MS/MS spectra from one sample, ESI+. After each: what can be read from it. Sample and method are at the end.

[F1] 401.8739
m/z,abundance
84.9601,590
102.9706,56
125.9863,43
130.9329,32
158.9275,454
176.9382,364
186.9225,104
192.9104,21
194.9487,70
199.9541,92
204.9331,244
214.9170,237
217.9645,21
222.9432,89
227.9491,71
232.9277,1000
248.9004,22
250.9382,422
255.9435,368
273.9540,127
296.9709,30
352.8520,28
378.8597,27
Reads as inorganic or metal-containing ion. Retention 12.2 min.

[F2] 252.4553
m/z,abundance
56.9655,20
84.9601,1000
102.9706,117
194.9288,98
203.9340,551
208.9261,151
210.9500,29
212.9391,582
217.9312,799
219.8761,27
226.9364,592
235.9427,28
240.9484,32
Reads as inorganic or metal-containing ion. Retention 12.4 min.

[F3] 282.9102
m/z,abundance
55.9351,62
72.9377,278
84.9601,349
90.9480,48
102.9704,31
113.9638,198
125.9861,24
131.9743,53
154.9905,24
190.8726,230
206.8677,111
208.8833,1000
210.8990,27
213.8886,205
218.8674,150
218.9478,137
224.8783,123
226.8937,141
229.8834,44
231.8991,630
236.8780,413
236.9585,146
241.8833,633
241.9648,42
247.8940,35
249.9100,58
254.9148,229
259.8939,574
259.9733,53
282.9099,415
Reads as inorganic or metal-containing ion. Retention 12.2 min.

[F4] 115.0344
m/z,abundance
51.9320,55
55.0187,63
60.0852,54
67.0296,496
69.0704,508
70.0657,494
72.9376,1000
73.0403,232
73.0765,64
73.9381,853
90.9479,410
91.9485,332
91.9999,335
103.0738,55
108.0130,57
Fragments with one fitting formula: 67.0296 C3H3N2+. No confident formula. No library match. Retention 12.3 min.

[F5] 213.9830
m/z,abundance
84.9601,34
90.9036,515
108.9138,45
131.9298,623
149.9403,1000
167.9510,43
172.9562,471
Reads as inorganic or metal-containing ion. Retention 12.2 min.

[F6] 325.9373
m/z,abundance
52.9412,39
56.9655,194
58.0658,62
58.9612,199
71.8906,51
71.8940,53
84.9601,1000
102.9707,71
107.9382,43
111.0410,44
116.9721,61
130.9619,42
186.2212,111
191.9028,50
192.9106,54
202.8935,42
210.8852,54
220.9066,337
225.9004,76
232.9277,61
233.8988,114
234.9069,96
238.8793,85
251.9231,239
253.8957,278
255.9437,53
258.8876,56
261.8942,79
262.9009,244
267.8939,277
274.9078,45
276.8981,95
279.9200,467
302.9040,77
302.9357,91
Reads as inorganic or metal-containing ion. Retention 12.2 min.

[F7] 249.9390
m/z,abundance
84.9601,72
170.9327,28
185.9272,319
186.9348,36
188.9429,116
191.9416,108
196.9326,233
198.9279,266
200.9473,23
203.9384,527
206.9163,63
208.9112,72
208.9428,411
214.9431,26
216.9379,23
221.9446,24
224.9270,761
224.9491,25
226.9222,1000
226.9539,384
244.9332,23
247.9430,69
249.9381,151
Reads as inorganic or metal-containing ion. Retention 12.5 min.

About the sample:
Instrument: Q Exactive Plus
Preparation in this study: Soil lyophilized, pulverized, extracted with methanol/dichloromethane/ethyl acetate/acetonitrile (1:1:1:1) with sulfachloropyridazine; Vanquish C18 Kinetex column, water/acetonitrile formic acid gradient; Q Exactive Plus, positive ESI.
Material: backyard soil
Extract: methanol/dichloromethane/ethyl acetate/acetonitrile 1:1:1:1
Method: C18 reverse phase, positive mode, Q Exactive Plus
State: WI
Setting: city: La Crosse
Title: Universtiy of Oklahoma USA soils 2019
Accession: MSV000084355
